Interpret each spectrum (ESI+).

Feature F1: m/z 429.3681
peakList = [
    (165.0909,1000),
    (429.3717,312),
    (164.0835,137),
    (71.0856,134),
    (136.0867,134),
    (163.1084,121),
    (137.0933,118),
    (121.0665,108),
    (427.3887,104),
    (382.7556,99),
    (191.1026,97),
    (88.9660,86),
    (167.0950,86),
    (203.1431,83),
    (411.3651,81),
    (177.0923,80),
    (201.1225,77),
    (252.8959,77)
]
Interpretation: Small ions: 71.0856 C5H11+. Ranked ion formulas (unconfirmed): C24H49N2O4+, score 0.19. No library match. Observed at 1641 s.

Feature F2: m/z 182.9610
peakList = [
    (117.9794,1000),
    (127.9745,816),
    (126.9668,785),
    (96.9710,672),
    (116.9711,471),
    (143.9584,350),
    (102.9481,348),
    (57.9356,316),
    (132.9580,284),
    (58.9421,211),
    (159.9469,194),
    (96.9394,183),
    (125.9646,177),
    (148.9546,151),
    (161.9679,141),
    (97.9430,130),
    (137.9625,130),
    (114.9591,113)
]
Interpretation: Reads as inorganic or metal-containing ion. Observed at 1636 s.

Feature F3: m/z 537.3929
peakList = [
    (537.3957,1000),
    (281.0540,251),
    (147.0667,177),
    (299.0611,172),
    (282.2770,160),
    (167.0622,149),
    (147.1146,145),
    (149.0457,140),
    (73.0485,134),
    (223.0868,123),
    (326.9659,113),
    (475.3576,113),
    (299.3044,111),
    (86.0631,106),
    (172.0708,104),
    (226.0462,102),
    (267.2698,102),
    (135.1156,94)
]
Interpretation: Small ions: 172.0708 C6H10N3O3+. No confident formula. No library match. Observed at 1603 s.

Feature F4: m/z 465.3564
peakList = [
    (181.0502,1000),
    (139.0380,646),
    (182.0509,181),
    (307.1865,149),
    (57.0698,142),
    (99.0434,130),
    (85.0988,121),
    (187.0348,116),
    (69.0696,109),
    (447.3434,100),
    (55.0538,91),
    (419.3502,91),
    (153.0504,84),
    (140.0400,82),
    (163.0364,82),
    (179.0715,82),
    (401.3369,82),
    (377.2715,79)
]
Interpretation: Ion formula probably C28H49O5+. Observed at 1594 s.

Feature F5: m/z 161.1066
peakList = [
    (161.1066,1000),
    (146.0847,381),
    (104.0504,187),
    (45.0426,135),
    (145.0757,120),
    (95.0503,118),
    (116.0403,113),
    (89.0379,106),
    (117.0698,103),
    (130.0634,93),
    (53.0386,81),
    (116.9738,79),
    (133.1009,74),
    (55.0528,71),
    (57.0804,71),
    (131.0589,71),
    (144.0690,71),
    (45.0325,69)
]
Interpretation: Ion formula probably C10H13N2+. A better scan would help confirm this. Observed at 1599 s.

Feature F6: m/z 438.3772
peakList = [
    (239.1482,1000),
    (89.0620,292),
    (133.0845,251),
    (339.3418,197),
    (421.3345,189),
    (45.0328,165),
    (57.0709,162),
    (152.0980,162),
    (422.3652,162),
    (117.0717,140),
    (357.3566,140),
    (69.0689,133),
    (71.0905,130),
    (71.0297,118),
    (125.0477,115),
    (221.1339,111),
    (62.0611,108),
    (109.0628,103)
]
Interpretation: Ion formula probably C23H52NO6+. Observed at 1623 s.

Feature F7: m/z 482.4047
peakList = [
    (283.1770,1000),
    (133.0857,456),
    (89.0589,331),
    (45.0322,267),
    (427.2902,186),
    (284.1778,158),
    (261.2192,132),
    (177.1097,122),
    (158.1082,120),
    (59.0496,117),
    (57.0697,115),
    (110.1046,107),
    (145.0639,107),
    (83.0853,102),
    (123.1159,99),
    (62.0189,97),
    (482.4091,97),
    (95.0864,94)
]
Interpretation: Ion formula probably C25H56NO7+. A better scan would help confirm this. Observed at 1622 s.

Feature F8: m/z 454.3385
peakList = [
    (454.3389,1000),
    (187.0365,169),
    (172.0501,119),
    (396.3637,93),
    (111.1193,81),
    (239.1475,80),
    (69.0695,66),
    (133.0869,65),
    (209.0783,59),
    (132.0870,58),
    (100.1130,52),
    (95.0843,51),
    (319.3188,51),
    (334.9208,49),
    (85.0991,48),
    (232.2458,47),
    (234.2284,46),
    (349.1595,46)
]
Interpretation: Small ions: 69.0695 C5H9+. No confident formula. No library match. Observed at 1594 s.

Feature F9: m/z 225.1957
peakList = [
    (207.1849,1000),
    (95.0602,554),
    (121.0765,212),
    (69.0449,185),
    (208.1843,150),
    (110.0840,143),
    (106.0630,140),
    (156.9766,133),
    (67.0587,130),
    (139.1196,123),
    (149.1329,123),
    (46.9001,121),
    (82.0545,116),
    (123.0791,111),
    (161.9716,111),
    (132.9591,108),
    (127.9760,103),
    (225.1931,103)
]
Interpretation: C13H25N2O+; most likely C13H24N2O as [M+H]+. No structure assigned. Observed at 1614 s.
Peak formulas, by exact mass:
- 69.0449 C3H5N2+
- 95.0602 C5H7N2+
- 121.0765 C7H9N2+
- 149.1329 C11H17+ (loss of C2H8N2O)
- 207.1849 C13H23N2+ (loss of H2O)
- 225.1931 C13H25N2O+ (precursor)

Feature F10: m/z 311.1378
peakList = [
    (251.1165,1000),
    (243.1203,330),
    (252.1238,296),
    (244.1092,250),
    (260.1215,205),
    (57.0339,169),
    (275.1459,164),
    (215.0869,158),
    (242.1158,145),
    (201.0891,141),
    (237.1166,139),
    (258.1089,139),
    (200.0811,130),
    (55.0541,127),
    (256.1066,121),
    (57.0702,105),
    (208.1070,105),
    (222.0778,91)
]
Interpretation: [M+H]+ of C18H18N2O3; a weak lead is Orantinib, Cc1[nH]c(C=C2C(O)=Nc3ccccc32)c(C)c1CCC(=O)O or something close to it. Observed at 1617 s.
Possible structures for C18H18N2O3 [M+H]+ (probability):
- Orantinib, Cc1[nH]c(C=C2C(O)=Nc3ccccc32)c(C)c1CCC(=O)O 46%
- something else 54%
Peak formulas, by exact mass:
- 55.0541 C4H7+
- 57.0339 C3H5O+
- 57.0702 C4H9+
- 242.1158 C15H16NO2+ (loss of C3H3NO)
- 244.1092 C15H16O3+•
- 251.1165 C16H15N2O+ (loss of C2H4O2)
- 252.1238 C16H16N2O+•

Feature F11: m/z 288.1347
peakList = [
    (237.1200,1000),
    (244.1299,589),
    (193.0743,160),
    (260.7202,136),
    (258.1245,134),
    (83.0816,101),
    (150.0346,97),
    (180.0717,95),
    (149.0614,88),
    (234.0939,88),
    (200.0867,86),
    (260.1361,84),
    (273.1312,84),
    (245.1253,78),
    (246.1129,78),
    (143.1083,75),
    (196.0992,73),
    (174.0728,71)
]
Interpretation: Precursor loses CH2O to 258.1245. No confident formula. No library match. Observed at 1627 s.

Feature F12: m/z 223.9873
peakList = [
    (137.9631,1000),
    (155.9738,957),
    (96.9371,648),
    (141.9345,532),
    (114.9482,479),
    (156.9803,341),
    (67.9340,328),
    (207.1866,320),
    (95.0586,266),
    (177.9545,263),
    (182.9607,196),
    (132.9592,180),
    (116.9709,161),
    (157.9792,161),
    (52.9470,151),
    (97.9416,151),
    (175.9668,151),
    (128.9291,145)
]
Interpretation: Reads as inorganic or metal-containing ion. Observed at 1634 s.

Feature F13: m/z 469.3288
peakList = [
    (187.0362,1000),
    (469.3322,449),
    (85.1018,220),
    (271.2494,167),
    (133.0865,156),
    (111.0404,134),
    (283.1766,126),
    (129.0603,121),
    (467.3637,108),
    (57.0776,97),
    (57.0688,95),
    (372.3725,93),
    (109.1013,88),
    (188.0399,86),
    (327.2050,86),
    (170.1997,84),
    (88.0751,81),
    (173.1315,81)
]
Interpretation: Ion formula probably C28H46NaO4+. Another ion of the same compound would help confirm this. Observed at 1598 s.
Peak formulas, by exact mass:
- 57.0688 C4H9+
- 85.1018 C6H13+
- 109.1013 C8H13+
- 111.0404 C4H8NaO2+
- 173.1315 C13H17+
- 187.0362 C9H8NaO3+
- 469.3322 C28H46NaO4+ (precursor)

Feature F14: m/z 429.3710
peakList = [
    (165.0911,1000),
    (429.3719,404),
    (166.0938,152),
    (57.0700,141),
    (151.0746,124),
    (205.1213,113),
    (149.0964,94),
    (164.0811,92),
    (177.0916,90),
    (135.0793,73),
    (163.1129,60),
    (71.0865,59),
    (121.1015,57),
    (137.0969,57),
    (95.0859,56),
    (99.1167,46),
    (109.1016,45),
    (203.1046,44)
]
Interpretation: The ion is C29H49O2+. A better scan would help confirm this. Observed at 1609 s.
Peak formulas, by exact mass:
- 57.0700 C4H9+
- 95.0859 C7H11+
- 99.1167 C7H15+
- 109.1016 C8H13+
- 121.1015 C9H13+
- 135.0793 C9H11O+
- 149.0964 C10H13O+
- 151.0746 C9H11O2+
- 165.0911 C10H13O2+
- 177.0916 C11H13O2+
- 205.1213 C13H17O2+
- 429.3719 C29H49O2+ (precursor)

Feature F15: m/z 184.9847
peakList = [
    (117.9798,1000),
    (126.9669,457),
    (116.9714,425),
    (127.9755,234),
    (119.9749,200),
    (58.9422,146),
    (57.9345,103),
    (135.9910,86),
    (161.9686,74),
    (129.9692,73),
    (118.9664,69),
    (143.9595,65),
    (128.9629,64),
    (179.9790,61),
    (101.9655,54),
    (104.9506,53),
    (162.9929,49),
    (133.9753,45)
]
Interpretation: Reads as inorganic or metal-containing ion. Observed at 1636 s.

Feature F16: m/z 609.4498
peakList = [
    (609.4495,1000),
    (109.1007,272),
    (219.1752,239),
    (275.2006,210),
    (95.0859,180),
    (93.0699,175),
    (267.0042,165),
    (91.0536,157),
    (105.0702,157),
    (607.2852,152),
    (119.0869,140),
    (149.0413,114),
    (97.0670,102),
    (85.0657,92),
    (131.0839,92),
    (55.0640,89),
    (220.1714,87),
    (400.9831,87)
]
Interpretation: Ion formula probably C39H61O5+. A better scan would help confirm this. Observed at 1589 s.

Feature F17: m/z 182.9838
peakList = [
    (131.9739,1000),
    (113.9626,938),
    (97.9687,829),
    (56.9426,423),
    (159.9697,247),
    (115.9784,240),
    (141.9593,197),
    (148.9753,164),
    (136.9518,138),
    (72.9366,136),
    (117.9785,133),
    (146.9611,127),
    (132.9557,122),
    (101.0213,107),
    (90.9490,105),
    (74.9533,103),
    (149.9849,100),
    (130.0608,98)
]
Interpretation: Reads as inorganic or metal-containing ion. Observed at 1658 s.

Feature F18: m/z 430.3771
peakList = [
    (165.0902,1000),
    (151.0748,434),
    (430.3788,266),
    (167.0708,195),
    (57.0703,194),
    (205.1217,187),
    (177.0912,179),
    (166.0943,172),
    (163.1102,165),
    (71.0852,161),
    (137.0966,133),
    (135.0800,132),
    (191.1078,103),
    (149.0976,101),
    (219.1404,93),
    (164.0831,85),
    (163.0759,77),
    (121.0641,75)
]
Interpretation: Small ions: 137.0966 C9H13O+, 71.0852 C5H11+, 57.0703 C4H9+. No confident formula. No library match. Observed at 1607 s.

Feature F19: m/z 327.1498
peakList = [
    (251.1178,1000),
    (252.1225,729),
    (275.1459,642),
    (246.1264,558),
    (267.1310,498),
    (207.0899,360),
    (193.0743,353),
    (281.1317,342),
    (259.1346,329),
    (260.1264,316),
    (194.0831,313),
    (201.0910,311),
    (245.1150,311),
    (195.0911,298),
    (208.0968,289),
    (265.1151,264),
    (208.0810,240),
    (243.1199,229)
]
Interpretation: Likely calcium adduct ion: CaC13H27N4OS+. Observed at 1615 s.

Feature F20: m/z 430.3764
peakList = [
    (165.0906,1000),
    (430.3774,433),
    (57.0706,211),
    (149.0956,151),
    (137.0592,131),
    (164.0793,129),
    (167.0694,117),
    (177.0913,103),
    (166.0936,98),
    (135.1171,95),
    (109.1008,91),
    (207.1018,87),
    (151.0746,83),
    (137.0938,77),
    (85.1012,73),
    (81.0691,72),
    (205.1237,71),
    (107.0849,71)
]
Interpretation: Small ions: 135.1171 C10H15+, 109.1008 C8H13+, 107.0849 C8H11+, 85.1012 C6H13+, 81.0691 C6H9+. No confident formula. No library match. Observed at 1634 s.

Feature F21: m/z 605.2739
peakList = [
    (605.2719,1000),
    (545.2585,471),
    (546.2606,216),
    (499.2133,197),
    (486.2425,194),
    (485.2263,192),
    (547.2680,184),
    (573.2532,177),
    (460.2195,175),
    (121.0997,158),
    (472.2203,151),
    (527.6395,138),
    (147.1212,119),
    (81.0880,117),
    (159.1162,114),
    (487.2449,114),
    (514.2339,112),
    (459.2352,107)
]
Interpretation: Ion formula probably C36H37N4O5+. Observed at 1590 s.

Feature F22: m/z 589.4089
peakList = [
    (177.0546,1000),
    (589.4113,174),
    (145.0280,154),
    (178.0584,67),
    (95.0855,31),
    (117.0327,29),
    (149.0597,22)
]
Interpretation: Ion formula probably C35H57O7+. Observed at 1620 s.
Peak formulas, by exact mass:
- 145.0280 C9H5O2+
- 177.0546 C10H9O3+
- 589.4113 C35H57O7+ (precursor)

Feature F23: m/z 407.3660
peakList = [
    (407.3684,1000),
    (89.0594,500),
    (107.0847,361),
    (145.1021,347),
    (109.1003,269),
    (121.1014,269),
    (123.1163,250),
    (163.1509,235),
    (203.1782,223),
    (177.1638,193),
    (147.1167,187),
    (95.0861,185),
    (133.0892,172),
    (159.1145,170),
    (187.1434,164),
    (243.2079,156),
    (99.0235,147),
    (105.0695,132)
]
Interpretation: Ion formula probably C30H47+. Observed at 1614 s.

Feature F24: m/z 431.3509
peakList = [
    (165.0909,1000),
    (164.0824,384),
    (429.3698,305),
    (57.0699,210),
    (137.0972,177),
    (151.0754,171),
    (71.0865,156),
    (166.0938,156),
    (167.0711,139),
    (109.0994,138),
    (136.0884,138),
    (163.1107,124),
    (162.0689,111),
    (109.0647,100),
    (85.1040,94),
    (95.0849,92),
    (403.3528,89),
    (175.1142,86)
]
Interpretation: Ion formula probably C28H47O3+. Observed at 1635 s.
Peak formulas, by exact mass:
- 57.0699 C4H9+
- 95.0849 C7H11+
- 109.0647 C7H9O+
- 136.0884 C9H12O+•
- 151.0754 C9H11O2+
- 163.1107 C11H15O+
- 164.0824 C10H12O2+•
- 165.0909 C10H13O2+

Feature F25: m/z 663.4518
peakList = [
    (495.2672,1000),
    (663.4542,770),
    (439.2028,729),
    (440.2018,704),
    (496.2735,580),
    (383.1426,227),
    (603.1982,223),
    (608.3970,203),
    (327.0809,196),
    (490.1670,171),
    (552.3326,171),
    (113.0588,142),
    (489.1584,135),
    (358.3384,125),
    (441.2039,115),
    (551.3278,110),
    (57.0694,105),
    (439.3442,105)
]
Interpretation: C42H64O4P+; most likely C42H63O4P as [M+H]+. No structure assigned. Observed at 1632 s.
Possible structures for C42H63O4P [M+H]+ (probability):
- Tris(2,4-di-tert-butylphenyl)phosphate, CC(C)(C)c1ccc(OP(=O)(Oc2ccc(C(C)(C)C)cc2C(C)(C)C)Oc2ccc(C(C)(C)C)cc2C(C)(C)C)c(C(C)(C)C)c1 20%
- tris(2,6-ditert-butylphenyl) phosphate, CC(C)(C)c1cccc(C(C)(C)C)c1OP(=O)(Oc1c(C(C)(C)C)cccc1C(C)(C)C)Oc1c(C(C)(C)C)cccc1C(C)(C)C 5%
- tris(2,3-ditert-butylphenyl) phosphate, CC(C)(C)c1cccc(OP(=O)(Oc2cccc(C(C)(C)C)c2C(C)(C)C)Oc2cccc(C(C)(C)C)c2C(C)(C)C)c1C(C)(C)C 4%
- something else 71%
Peak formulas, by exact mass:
- 57.0694 C4H9+
- 439.2028 C26H32O4P+
- 495.2672 C30H40O4P+
- 496.2735 C30H41O4P+•
- 551.3278 C34H48O4P+
- 552.3326 C34H49O4P+•
- 608.3970 C38H57O4P+•
- 663.4542 C42H64O4P+ (precursor)

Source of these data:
Sample origin: Nepenthes x ventrata
Mass spectrometer: Bruker Daltonics maXis series
Extract: polar (methanol buffer)
Material: leaf blade
Method: concentrated injection, positive mode
Time: 72 h
Treatment: untreated (no prey)
Title: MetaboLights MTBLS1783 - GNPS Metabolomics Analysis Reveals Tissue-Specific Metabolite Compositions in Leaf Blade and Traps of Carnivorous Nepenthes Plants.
